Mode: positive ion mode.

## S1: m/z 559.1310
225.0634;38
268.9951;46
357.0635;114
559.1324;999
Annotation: Reads as siloxane background ion. This scan alone may not settle the call. Eluted at 8.7 min.

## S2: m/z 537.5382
256.2678;131
281.2925;95
282.2797;999 "C18H36NO+"
283.2829;271
299.3008;183
300.3122;65
309.2781;52 "C20H37O2+"
Annotation: Ion formula probably C34H69N2O2+. This scan alone may not settle the call. Eluted at 9.3 min.
Chance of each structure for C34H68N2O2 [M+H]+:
- N-[2-(hexadecanoylamino)ethyl]hexadecanamide, CCCCCCCCCCCCCCCC(=O)NCCNC(=O)CCCCCCCCCCCCCCC, p=0.38
- none of these, p=0.62

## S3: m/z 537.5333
256.2615;118
281.2938;210 "C18H37N2+"
282.2785;999 "C18H36NO+"
283.2810;246
299.3028;139
311.2983;77
Annotation: Tentatively N-[2-(hexadecanoylamino)ethyl]hexadecanamide, CCCCCCCCCCCCCCCC(=O)NCCNC(=O)CCCCCCCCCCCCCCC or a related isomer (C34H68N2O2, [M+H]+). This scan alone may not settle the call. Eluted at 9.4 min.
Chance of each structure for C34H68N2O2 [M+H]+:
- N-[2-(hexadecanoylamino)ethyl]hexadecanamide, CCCCCCCCCCCCCCCC(=O)NCCNC(=O)CCCCCCCCCCCCCCC, p=0.56
- none of these, p=0.44

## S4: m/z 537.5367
232.9997;31
281.2917;134
282.2288;36
282.2797;999 "C18H36NO+"
283.2802;178
284.2861;59
299.3061;174 "C18H39N2O+"
300.3059;52
Annotation: Tentatively N-[2-(hexadecanoylamino)ethyl]hexadecanamide, CCCCCCCCCCCCCCCC(=O)NCCNC(=O)CCCCCCCCCCCCCCC or a related isomer (C34H68N2O2, [M+H]+). Likely class: Fatty Acyls. This scan alone may not settle the call. Eluted at 9.7 min.
Chance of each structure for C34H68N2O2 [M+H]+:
- N-[2-(hexadecanoylamino)ethyl]hexadecanamide, CCCCCCCCCCCCCCCC(=O)NCCNC(=O)CCCCCCCCCCCCCCC, p=0.53
- none of these, p=0.47

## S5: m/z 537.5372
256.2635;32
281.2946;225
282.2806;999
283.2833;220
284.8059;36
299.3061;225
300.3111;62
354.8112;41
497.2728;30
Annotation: The ion is C34H69N2O2+. This scan alone may not settle the call. Eluted at 9.7 min.

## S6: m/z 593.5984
309.3270;209 "C20H41N2+"
310.3112;999 "C20H40NO+"
311.3130;204
327.3362;298 "C20H43N2O+"
328.3401;73
433.2950;25
593.5955;26 "C38H77N2O2+ precursor"
Annotation: Likely CCCCCCCCCCCCCCCCCC(=O)NCCNC(=O)CCCCCCCCCCCCCCCCC or a close isomer (C38H76N2O2, [M+H]+). Likely class: Fatty Acyls. Eluted at 9.7 min.
Chance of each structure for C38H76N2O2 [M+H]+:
- CCCCCCCCCCCCCCCCCC(=O)NCCNC(=O)CCCCCCCCCCCCCCCCC, p=0.75
- none of these, p=0.25

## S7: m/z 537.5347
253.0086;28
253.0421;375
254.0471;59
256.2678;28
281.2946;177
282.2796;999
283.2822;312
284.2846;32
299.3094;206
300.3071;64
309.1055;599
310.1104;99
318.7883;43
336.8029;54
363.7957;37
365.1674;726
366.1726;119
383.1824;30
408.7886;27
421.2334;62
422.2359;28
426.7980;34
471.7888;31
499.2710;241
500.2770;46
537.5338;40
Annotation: Likely N-[2-(hexadecanoylamino)ethyl]hexadecanamide, CCCCCCCCCCCCCCCC(=O)NCCNC(=O)CCCCCCCCCCCCCCC or a close isomer (C34H68N2O2, [M+H]+). Some main peaks are unassigned, so the spectrum may be mixed. Eluted at 10.0 min.

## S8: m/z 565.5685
281.2949;214 "C18H37N2+"
282.2794;969 "C18H36NO+"
283.2832;235
284.8159;59
299.3059;440 "C18H39N2O+"
309.3267;250 "C20H41N2+"
310.3102;999 "C20H40NO+"
311.3128;230
327.3395;311
328.3350;75
563.3713;55
Annotation: Likely N-[2-(hexadecanoylamino)ethyl]octadecanamide, CCCCCCCCCCCCCCCCCC(=O)NCCNC(=O)CCCCCCCCCCCCCCC or a close isomer (C36H72N2O2, [M+H]+). Eluted at 10.1 min.
Chance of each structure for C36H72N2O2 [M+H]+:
- N-[2-(hexadecanoylamino)ethyl]octadecanamide, CCCCCCCCCCCCCCCCCC(=O)NCCNC(=O)CCCCCCCCCCCCCCC, p=0.73
- none of these, p=0.27

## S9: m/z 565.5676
281.2960;168 "C18H37N2+"
282.2792;999 "C18H36NO+"
283.2852;149
299.3042;206
300.3099;42
309.3276;176 "C20H41N2+"
310.3104;941 "C20H40NO+"
311.3142;172
327.3405;169
328.3363;46
565.5706;57 "C36H73N2O2+ precursor"
Annotation: Likely N-[2-(hexadecanoylamino)ethyl]octadecanamide, CCCCCCCCCCCCCCCCCC(=O)NCCNC(=O)CCCCCCCCCCCCCCC or a close isomer (C36H72N2O2, [M+H]+). Likely class: Fatty Acyls. Eluted at 10.1 min.
Chance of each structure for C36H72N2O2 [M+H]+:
- N-[2-(hexadecanoylamino)ethyl]octadecanamide, CCCCCCCCCCCCCCCCCC(=O)NCCNC(=O)CCCCCCCCCCCCCCC, p=0.73
- none of these, p=0.27

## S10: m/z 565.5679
267.2733;33
281.2960;73 "C18H37N2+"
282.2794;975 "C18H36NO+"
283.2807;118
299.3085;245
300.3112;43
309.3262;113 "C20H41N2+"
310.3118;999 "C20H40NO+"
311.3137;255
327.3407;255
328.3420;81
565.5660;51 "C36H73N2O2+ precursor"
Annotation: Likely N-[2-(hexadecanoylamino)ethyl]octadecanamide, CCCCCCCCCCCCCCCCCC(=O)NCCNC(=O)CCCCCCCCCCCCCCC or a close isomer (C36H72N2O2, [M+H]+). Likely class: Fatty Acyls. Eluted at 10.2 min.
Chance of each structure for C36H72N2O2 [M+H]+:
- N-[2-(hexadecanoylamino)ethyl]octadecanamide, CCCCCCCCCCCCCCCCCC(=O)NCCNC(=O)CCCCCCCCCCCCCCC, p=0.73
- none of these, p=0.27

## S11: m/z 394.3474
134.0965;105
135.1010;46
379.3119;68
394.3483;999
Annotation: The ion is C28H44N+. This scan alone may not settle the call. Eluted at 10.2 min.

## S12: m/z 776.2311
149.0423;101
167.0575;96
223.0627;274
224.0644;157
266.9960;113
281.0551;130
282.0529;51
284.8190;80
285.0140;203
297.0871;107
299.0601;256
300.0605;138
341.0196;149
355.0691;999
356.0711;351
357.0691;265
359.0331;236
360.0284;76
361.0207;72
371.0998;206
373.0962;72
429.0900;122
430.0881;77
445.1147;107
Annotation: Reads as siloxane background ion. Eluted at 10.2 min.

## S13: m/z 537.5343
253.0371;37
254.2507;26
281.2972;165
282.2800;999 "C18H36NO+"
283.2821;219
299.3055;220 "C18H39N2O+"
300.3066;40
309.1036;48
310.1200;26
318.7897;35
336.8037;43
354.8159;23
363.1709;27
363.7903;52
365.1706;32
366.1717;23
381.7981;62
408.7905;52
426.7978;39
453.7923;34
489.8079;26
Annotation: Tentatively N-[2-(hexadecanoylamino)ethyl]hexadecanamide, CCCCCCCCCCCCCCCC(=O)NCCNC(=O)CCCCCCCCCCCCCCC or a related isomer (C34H68N2O2, [M+H]+). Likely class: Fatty Acyls. Eluted at 10.2 min.
Chance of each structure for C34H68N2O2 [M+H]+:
- N-[2-(hexadecanoylamino)ethyl]hexadecanamide, CCCCCCCCCCCCCCCC(=O)NCCNC(=O)CCCCCCCCCCCCCCC, p=0.65
- none of these, p=0.35

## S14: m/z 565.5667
281.2988;192
282.2811;999
283.2823;194
284.2845;36
299.3051;244 "C18H39N2O+"
300.3085;73
309.3276;205 "C20H41N2+"
310.3112;881 "C20H40NO+"
311.3153;212
312.3052;23
327.3362;278 "C20H43N2O+"
328.3351;30
562.5186;20
565.5648;75 "C36H73N2O2+ precursor"
Annotation: Ion formula probably C36H73N2O2+. This spectrum alone may not be enough to confirm it. Eluted at 10.3 min.
Chance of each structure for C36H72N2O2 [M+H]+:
- N-[2-(hexadecanoylamino)ethyl]octadecanamide, CCCCCCCCCCCCCCCCCC(=O)NCCNC(=O)CCCCCCCCCCCCCCC, p=0.11
- CCCCCCCCCCCCCCCC(=O)NCCN(CC)C(=O)CCCCCCCCCCCCCCC (in silico), p=0.05
- none of these, p=0.84

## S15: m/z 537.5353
253.0433;44
256.2655;27
281.2964;207 "C18H37N2+"
282.2799;999 "C18H36NO+"
283.2832;198
284.2895;30
289.7961;22
299.3056;182 "C18H39N2O+"
300.3087;58
309.1063;50
318.7926;52
325.8123;21
336.8073;36
355.0699;27
363.7920;62
365.1679;43
381.7968;27
408.7903;48
426.8020;60
453.7878;31
471.7866;25
537.5383;27 "C34H69N2O2+ precursor"
Annotation: Tentatively N-[2-(hexadecanoylamino)ethyl]hexadecanamide, CCCCCCCCCCCCCCCC(=O)NCCNC(=O)CCCCCCCCCCCCCCC or a related isomer (C34H68N2O2, [M+H]+). Likely class: Fatty Acyls. Eluted at 10.3 min.
Chance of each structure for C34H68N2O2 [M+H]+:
- N-[2-(hexadecanoylamino)ethyl]hexadecanamide, CCCCCCCCCCCCCCCC(=O)NCCNC(=O)CCCCCCCCCCCCCCC, p=0.64
- none of these, p=0.36

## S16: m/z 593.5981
270.6993;33
309.3260;225 "C20H41N2+"
310.3115;999 "C20H40NO+"
311.3134;245
312.3123;40
327.3388;245
328.3366;51
433.2973;70
593.5963;75 "C38H77N2O2+ precursor"
Annotation: Likely CCCCCCCCCCCCCCCCCC(=O)NCCNC(=O)CCCCCCCCCCCCCCCCC or a close isomer (C38H76N2O2, [M+H]+). Likely class: Fatty Acyls. Eluted at 10.3 min.
Chance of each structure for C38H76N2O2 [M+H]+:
- CCCCCCCCCCCCCCCCCC(=O)NCCNC(=O)CCCCCCCCCCCCCCCCC, p=0.75
- none of these, p=0.25

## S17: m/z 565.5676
281.2960;179 "C18H37N2+"
282.2796;999 "C18H36NO+"
283.2836;144
284.2873;28
299.3055;233 "C18H39N2O+"
300.3106;54
309.3285;169
310.3112;932 "C20H40NO+"
311.3149;191
327.3361;210 "C20H43N2O+"
328.3413;42
565.5684;83 "C36H73N2O2+ precursor"
Annotation: Likely N-[2-(hexadecanoylamino)ethyl]octadecanamide, CCCCCCCCCCCCCCCCCC(=O)NCCNC(=O)CCCCCCCCCCCCCCC or a close isomer (C36H72N2O2, [M+H]+). Likely class: Fatty Acyls. Eluted at 10.3 min.
Chance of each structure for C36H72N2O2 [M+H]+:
- N-[2-(hexadecanoylamino)ethyl]octadecanamide, CCCCCCCCCCCCCCCCCC(=O)NCCNC(=O)CCCCCCCCCCCCCCC, p=0.73
- none of these, p=0.27

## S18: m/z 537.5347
117.9586;21
253.0440;26
281.2965;171 "C18H37N2+"
282.2793;999 "C18H36NO+"
283.2849;269
284.2857;23
299.3043;277 "C18H39N2O+"
300.3096;38
309.1048;85
318.7951;115
336.8032;46
337.8080;23
363.7950;44
365.1662;70
366.1741;21
379.7802;28
381.8004;42
408.7867;36
426.8023;41
453.7884;76
537.5362;24 "C34H69N2O2+ precursor"
Annotation: Tentatively N-[2-(hexadecanoylamino)ethyl]hexadecanamide, CCCCCCCCCCCCCCCC(=O)NCCNC(=O)CCCCCCCCCCCCCCC or a related isomer (C34H68N2O2, [M+H]+). Likely class: Fatty Acyls. Eluted at 10.3 min.
Chance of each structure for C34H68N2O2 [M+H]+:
- N-[2-(hexadecanoylamino)ethyl]hexadecanamide, CCCCCCCCCCCCCCCC(=O)NCCNC(=O)CCCCCCCCCCCCCCC, p=0.65
- none of these, p=0.35

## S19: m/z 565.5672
281.2955;153 "C18H37N2+"
282.2799;927 "C18H36NO+"
283.2832;201
299.3061;226 "C18H39N2O+"
300.3081;51
309.3266;151 "C20H41N2+"
310.3113;999 "C20H40NO+"
311.3148;218
312.3185;22
327.3381;226 "C20H43N2O+"
328.3402;46
565.5659;80 "C36H73N2O2+ precursor"
Annotation: Likely N-[2-(hexadecanoylamino)ethyl]octadecanamide, CCCCCCCCCCCCCCCCCC(=O)NCCNC(=O)CCCCCCCCCCCCCCC or a close isomer (C36H72N2O2, [M+H]+). Likely class: Fatty Acyls. Eluted at 10.3 min.
Chance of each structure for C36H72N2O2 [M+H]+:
- N-[2-(hexadecanoylamino)ethyl]octadecanamide, CCCCCCCCCCCCCCCCCC(=O)NCCNC(=O)CCCCCCCCCCCCCCC, p=0.73
- none of these, p=0.27

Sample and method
MS platform: maXis
Study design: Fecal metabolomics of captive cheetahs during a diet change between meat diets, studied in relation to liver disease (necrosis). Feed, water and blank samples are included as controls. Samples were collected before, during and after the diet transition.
Run type: blank
Method: C18 positive ESI maXis
Dataset: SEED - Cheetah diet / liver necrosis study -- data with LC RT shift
